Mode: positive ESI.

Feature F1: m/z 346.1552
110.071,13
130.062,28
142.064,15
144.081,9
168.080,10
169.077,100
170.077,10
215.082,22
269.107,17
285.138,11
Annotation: Tentative composition C21H20N3O2+. (p = 0.59). tR 266 s.
Peaks: 110.071 C5H8N3+; 130.062 C4H8N3O2+; 144.081 C10H10N+; 168.080 C12H10N+; 169.077 C11H9N2+; 215.082 C12H11N2O2+; 269.107 C19H13N2+; 285.138 C20H17N2+
Possible structures for C21H19N3O2 [M+H]+ (probability): Cc1cccc(NC(=O)CC2Nc3cccc4cccc(c34)NC2=O)c1, p=0.23; Cc1ccc(NC(=O)CC2Nc3cccc4cccc(c34)NC2=O)cc1, p=0.14; O=C(O)C1Cc2c([nH]c3ccccc23)C(Cc2c[nH]c3ccccc23)N1, p=0.04; something else, p=0.59

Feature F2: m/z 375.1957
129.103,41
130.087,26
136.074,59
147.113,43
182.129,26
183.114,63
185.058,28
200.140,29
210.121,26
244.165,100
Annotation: By mass alone: 129.103 C6H13N2O+. tR 162 s.

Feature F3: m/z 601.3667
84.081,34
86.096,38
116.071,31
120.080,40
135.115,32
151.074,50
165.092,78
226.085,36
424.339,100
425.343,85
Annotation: By mass alone: 165.092 C10H13O2+, 116.071 C5H10NO2+, 86.096 C5H12N+, 84.081 C5H10N+. Commonly read as 84.081 (lysine or pipecolate immonium), though other structures fit. tR 356 s.

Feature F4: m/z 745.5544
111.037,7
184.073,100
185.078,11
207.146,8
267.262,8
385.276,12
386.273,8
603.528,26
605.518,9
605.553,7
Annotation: Tentative composition C41H79NO8P+. The selected precursor is its M+1 isotope peak. (p = 0.52). tR 605 s.

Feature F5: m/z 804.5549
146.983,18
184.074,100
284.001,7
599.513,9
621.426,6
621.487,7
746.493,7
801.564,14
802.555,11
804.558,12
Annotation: Likely formula C46H78NO8P ([M+H]+, ion C46H79NO8P+). Class: Glycerophospholipids. (p = 0.75). tR 640 s.
Peaks: 146.983 C4H4O4P+; 184.074 C5H15NO4P+; 621.426 C36H62O6P+

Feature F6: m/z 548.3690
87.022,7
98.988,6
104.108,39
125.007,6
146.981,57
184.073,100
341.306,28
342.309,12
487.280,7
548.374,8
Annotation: A weak lead: LPC 20:2, C28H54NO7P, [M+H]+. (p = 0.61). tR 432 s.
Peaks: 184.073 C5H15NO4P+; 341.306 C21H41O3+; 548.374 C28H55NO7P+ precursor

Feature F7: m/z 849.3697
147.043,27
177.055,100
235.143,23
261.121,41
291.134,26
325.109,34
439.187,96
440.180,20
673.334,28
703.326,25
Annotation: Likely formula C47H52N4O11 ([M+H]+, ion C47H53N4O11+). This scan alone may not settle the call. (p = 0.72). tR 298 s.
Peaks: 147.043 C7H5N3O+•; 177.055 C10H9O3+; 291.134 C15H19N2O4+; 325.109 C20H13N4O+; 439.187 C24H27N2O6+; 440.180 C20H28N2O9+•

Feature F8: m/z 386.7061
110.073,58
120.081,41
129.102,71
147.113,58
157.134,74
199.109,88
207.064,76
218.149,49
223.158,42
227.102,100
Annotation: By mass alone: 157.134 C8H17N2O+, 147.113 C6H15N2O2+, 120.081 C8H10N+. Commonly read as 120.081 (phenylalanine immonium), though other structures fit. tR 195 s.

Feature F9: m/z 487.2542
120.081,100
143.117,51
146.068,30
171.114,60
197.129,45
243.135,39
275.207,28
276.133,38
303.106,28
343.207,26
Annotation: By mass alone: 120.081 C8H10N+. Commonly read as 120.081 (phenylalanine immonium), though other structures fit. tR 185 s.

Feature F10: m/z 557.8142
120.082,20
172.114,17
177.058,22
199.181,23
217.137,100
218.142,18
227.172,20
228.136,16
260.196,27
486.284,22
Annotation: Unknown. tR 234 s.

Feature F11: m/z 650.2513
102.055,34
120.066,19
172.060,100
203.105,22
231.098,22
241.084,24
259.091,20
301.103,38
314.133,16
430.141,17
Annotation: By mass alone: 102.055 C4H8NO2+. tR 140 s.

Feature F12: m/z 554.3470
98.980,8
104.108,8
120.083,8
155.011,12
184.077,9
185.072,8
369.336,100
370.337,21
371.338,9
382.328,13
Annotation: Tentative composition C26H53NO9P+. Class: Glycerophospholipids. (p = 0.60). tR 464 s.
Peaks: 104.108 C5H14NO+; 155.011 C3H8O5P+; 369.336 C23H45O3+

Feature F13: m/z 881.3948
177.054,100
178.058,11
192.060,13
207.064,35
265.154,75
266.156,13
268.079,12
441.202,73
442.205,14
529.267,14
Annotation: Tentative composition C48H57N4O12+. This scan alone may not settle the call. (p = 0.89). tR 263 s.
Peaks: 177.054 C10H9O3+; 207.064 C9H9N3O3+•; 265.154 C14H21N2O3+; 441.202 C24H29N2O6+

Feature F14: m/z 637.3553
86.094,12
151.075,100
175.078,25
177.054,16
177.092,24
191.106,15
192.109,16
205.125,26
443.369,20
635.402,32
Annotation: No confident match or formula. tR 335 s.

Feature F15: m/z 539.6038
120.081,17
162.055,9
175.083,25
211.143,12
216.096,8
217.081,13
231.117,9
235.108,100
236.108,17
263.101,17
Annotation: By mass alone: 120.081 C8H10N+. Commonly read as 120.081 (phenylalanine immonium), though other structures fit. tR 226 s.

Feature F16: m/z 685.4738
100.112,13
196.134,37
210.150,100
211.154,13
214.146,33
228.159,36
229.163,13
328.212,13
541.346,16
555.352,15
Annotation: Likely formula C35H61N3O9 ([M+NH4]+, ion C35H65N4O9+). Class: Peptidomimetics. (p = 0.94). tR 501 s.
Peaks: 100.112 C6H14N+; 210.150 C12H20NO2+; 214.146 C14H18N2+•; 228.159 C12H22NO3+; 328.212 C17H30NO5+; 541.346 C28H49N2O8+; 555.352 C30H51O9+
Possible structures for C35H61N3O9 [M+NH4]+ (probability): Enniatin A1, CCC(C)C1C(=O)OC(C(C)C)C(=O)N(C)C(C(C)CC)C(=O)OC(C(C)C)C(=O)N(C)C(C(C)C)C(=O)OC(C(C)C)C(=O)N1C, p=0.10; CCC(C)C1C(=O)OC(C(C)C)C(=O)N(C)C(CC(C)C)C(=O)OC(C(C)C)C(=O)N(C)C(C(C)C)C(=O)OC(C(C)C)C(=O)N1C, p=0.03; something else, p=0.87

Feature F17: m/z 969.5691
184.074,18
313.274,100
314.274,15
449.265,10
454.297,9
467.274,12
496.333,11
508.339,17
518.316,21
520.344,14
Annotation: A weak lead: LPG 16:0, C22H45O9P, [2M+H]+. This ion alone may not settle the call. (p = 0.70). tR 392 s.
Peaks: 184.074 C9H12O4+•; 313.274 C19H37O3+; 449.265 C22H42O7P+; 467.274 C36H35+

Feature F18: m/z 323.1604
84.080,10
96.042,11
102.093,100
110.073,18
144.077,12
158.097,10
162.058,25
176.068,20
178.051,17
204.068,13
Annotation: By mass alone: 144.077 C5H10N3O2+, 84.080 C5H10N+. tR 146 s.

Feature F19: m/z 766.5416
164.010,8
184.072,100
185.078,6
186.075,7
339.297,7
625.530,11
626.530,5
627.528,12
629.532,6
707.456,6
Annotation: Tentative composition C43H77NO8P+. Class: Glycerophospholipids. This scan alone may not settle the call. (p = 0.83). tR 790 s.
Peaks: 164.010 C4H7NO4P+; 184.072 C5H15NO4P+; 625.530 C38H74O4P+; 626.530 C37H73NO4P+

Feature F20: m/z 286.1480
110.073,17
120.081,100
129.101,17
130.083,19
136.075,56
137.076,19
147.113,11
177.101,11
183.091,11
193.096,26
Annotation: By mass alone: 147.113 C6H15N2O2+, 120.081 C8H10N+. Commonly read as 120.081 (phenylalanine immonium), though other structures fit. tR 183 s.

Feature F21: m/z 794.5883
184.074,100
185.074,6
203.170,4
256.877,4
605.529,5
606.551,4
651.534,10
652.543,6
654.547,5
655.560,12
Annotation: A weak lead: PC 34:0;O2, C42H84NO10P, [M+H]+. (p = 0.58). tR 587 s.
Peaks: 184.074 C5H15NO4P+; 605.529 C35H74O5P+; 651.534 C36H76O7P+; 652.543 C39H75NO4P+

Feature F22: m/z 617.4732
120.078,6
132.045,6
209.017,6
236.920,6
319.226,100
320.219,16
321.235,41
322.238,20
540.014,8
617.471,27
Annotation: Likely formula C36H66O6 ([M+Na]+, ion C36H66NaO6+). This scan alone may not settle the call. (p = 0.71). tR 534 s.
Peaks: 319.226 C20H31O3+; 617.471 C36H66NaO6+ precursor

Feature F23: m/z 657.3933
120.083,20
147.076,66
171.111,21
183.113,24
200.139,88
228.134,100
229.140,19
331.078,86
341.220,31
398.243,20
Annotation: By mass alone: 147.076 C5H11N2O3+. tR 222 s.

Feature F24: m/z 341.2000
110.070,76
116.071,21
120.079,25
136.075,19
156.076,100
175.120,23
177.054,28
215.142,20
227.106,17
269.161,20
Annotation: By mass alone: 116.071 C5H10NO2+. tR 192 s.

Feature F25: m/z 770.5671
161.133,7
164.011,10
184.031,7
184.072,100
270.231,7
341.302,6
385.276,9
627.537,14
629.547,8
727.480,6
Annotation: Tentative composition C43H81NO8P+. Class: Glycerophospholipids. (p = 0.88). tR 614 s.
Peaks: 161.133 C12H17+; 164.011 C4H7NO4P+; 184.072 C5H15NO4P+; 385.276 C25H37O3+; 627.537 C41H71O4+

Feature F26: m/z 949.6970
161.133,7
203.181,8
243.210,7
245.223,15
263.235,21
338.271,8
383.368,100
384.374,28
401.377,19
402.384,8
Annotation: By mass alone: 161.133 C12H17+. tR 469 s.

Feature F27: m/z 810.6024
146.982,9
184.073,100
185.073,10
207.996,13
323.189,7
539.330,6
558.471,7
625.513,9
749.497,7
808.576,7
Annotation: Lipid PC 38:4 (C46H84NO8P, [M+H]+); chains and positions are not fixed. This scan alone may not settle the call. (p = 0.93). tR 656 s.
Peaks: 184.073 C5H15NO4P+

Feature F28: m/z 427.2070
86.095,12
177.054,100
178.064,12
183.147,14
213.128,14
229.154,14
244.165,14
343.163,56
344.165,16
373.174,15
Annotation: Not annotated. tR 178 s.

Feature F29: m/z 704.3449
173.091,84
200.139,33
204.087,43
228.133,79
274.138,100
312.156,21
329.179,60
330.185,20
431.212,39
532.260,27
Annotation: Likely formula C29H49N7O13 ([M+H]+, ion C29H50N7O13+). (p = 0.89). tR 159 s.
Peaks: 173.091 C7H13N2O3+; 200.139 C9H18N3O2+; 204.087 C8H14NO5+; 228.133 C10H18N3O3+; 274.138 C9H18N6O4+•; 329.179 C9H25N6O7+; 330.185 C23H24NO+; 431.212 C17H35O12+

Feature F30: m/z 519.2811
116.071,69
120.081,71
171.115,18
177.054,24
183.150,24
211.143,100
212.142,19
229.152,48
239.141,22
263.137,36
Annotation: Composition C26H39N4O7+; not identified further. Class: Carboxylic acids and derivatives. (p = 0.94). tR 231 s.
Peaks: 116.071 C5H10NO2+; 120.081 C8H10N+; 177.054 C10H9O3+; 183.150 C10H19N2O+; 239.141 C15H17N3+•

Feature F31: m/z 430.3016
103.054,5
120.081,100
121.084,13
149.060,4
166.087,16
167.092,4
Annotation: By mass alone: 120.081 C8H10N+, 103.054 C8H7+. Commonly read as 120.081 (phenylalanine immonium), though other structures fit. tR 496 s.

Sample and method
Organism or sample type: Mus musculus
MS platform: maXis
Preparation in this study: Frozen tissue extracted with methanol-water (7:3), sulfadimethoxine internal standard; reverse phase C18 LC, ESI positive, maXis Impact HD QTOF.
Health: healthy
Background: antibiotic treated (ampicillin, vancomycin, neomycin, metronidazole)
Material: colon
Extract: methanol-water (7:3)
Treatment: gavage of phenylalanocholic, leucocholic and tyrosocholic acid mix
Method: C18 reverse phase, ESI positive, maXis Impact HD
Title: Antibiotic Mice All Tissue
Accession: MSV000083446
